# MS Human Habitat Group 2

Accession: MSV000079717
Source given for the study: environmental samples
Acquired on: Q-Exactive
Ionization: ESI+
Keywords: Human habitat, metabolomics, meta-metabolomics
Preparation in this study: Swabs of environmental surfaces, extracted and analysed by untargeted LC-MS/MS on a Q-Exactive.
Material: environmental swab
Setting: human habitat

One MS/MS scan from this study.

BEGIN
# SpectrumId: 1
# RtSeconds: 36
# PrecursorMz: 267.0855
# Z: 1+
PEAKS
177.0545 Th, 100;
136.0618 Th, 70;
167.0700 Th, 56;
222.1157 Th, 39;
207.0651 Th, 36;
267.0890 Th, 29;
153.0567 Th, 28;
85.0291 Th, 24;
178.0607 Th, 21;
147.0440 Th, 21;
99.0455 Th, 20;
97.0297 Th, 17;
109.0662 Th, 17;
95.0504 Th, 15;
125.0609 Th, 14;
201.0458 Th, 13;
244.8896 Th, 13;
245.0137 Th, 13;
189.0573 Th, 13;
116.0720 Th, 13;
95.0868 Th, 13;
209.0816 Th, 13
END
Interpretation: Ion formula probably C13H15O6+. A better scan would help confirm this.
